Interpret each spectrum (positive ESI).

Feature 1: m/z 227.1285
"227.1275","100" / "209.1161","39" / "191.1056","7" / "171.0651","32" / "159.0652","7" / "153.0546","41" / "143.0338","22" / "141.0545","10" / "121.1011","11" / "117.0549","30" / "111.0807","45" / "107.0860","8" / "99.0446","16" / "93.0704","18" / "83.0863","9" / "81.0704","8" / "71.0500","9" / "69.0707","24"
Losses from the precursor: C4H8 to 171.0651, C5H8 to 159.0652, C6H10O4 to 81.0704. Fragments with one fitting formula: 171.0651 C8H11O4+, 159.0652 C7H11O4+, 153.0546 C8H9O3+, 143.0338 C6H7O4+, 141.0545 C7H9O3+, 121.1011 C9H13+, 117.0549 C5H9O3+, 111.0807 C7H11O+, 107.0860 C8H11+, 99.0446 C5H7O2+, 93.0704 C7H9+, 81.0704 C6H9+. Observed at 1686 s.

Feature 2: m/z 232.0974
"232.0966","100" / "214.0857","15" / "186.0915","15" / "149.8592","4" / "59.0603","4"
C13H14NO3+; most likely C13H13NO3 as [M+H]+. No structure assigned. Estimated probability 0.88. Observed at 1683 s.
Peak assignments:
  232.0966 = precursor
  214.0857 = C13H12NO2+ (loss of H2O)
  186.0915 = C12H12NO+ (loss of CH2O2)
Possible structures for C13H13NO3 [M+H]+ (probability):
  2-(2,5-dimethylpyrrol-1-yl)-5-hydroxybenzoic acid, Cc1ccc(C)n1-c1ccc(O)cc1C(=O)O 23%
  5-(2,5-dimethylpyrrol-1-yl)-2-hydroxybenzoic acid, Cc1ccc(C)n1-c1ccc(O)c(C(=O)O)c1 5%
  none of these 72%

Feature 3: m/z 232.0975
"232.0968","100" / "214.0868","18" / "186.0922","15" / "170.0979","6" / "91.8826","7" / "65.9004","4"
C13H14NO3+; most likely C13H13NO3 as [M+H]+. No structure assigned. Estimated probability 0.88. Observed at 1680 s.
Peak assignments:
  232.0968 = precursor
  214.0868 = C13H12NO2+ (loss of H2O)
  186.0922 = C12H12NO+ (loss of CH2O2)
Possible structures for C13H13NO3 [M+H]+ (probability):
  2-(2,5-dimethylpyrrol-1-yl)-5-hydroxybenzoic acid, Cc1ccc(C)n1-c1ccc(O)cc1C(=O)O 26%
  4-hydroxy-6,7,8,9-tetrahydro-5H-carbazole-3-carboxylic acid, O=C(O)c1ccc2[nH]c3c(c2c1O)CCCC3 6%
  5-(2,5-dimethylpyrrol-1-yl)-2-hydroxybenzoic acid, Cc1ccc(C)n1-c1ccc(O)c(C(=O)O)c1 6%
  none of these 62%

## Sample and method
Organism: Streptomyces coelicolor
MS platform: Diones UltiMate 3000
Preparation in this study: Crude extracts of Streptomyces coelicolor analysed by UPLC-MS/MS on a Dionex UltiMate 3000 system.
Study: Streptomyces data August 2019
MassIVE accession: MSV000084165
